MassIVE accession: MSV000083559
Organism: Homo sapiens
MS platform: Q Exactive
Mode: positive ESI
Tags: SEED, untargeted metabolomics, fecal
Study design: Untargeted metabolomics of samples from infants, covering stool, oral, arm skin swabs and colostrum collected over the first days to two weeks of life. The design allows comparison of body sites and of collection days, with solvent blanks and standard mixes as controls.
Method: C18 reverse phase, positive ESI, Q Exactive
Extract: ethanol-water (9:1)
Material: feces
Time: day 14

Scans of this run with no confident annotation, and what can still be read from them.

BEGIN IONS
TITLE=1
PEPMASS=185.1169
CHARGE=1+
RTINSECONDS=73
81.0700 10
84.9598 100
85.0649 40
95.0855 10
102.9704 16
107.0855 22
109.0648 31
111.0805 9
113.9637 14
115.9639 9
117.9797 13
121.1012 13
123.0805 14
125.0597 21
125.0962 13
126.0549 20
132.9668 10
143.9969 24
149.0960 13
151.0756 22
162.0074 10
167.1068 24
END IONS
C10H17O3+; most likely C10H16O3 as [M+H]+. No structure assigned.
Fragment ions: 81.0700 C6H9+; 85.0649 C5H9O+; 95.0855 C7H11+ (C3H6O3 lost); 107.0855 C8H11+ (C2H6O3 lost); 109.0648 C7H9O+ (C3H8O2 lost); 111.0805 C7H11O+ (C3H6O2 lost); 121.1012 C9H13+ (CH2O2 + H2O lost); 123.0805 C8H11O+ (C2H6O2 lost); 125.0597 C7H9O2+ (C3H8O lost); 125.0962 C8H13O+ (C2H4O2 lost); 149.0960 C10H13O+ (2 H2O lost); 151.0756 C9H11O2+ (CH6O lost); 167.1068 C10H15O2+ (H2O lost)

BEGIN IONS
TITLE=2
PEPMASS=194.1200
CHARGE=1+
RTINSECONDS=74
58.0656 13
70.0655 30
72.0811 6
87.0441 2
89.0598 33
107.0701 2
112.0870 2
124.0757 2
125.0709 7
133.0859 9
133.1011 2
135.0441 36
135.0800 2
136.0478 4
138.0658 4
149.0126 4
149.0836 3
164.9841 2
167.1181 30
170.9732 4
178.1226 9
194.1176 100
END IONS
C11H16NO2+; most likely C11H15NO2 as [M+H]+. No structure assigned.
Fragment ions: 58.0656 C3H8N+; 70.0655 C4H8N+; 72.0811 C4H10N+; 87.0441 C4H7O2+; 124.0757 C7H10NO+ (C4H6O lost); 133.1011 C10H13+ (CH3NO2 lost); 135.0441 C8H7O2+ (C3H9N lost); 135.0800 C9H11O+ (C2H5NO lost); 194.1176 precursor

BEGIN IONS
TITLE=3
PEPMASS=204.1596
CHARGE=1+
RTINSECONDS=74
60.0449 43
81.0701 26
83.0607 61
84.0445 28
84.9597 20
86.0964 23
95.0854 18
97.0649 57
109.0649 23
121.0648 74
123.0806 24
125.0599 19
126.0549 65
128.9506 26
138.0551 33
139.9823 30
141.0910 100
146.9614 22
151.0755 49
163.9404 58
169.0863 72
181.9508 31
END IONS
Best ion formula, uncertain: C10H22NO3+. Much of the strong signal is not assigned to this ion.
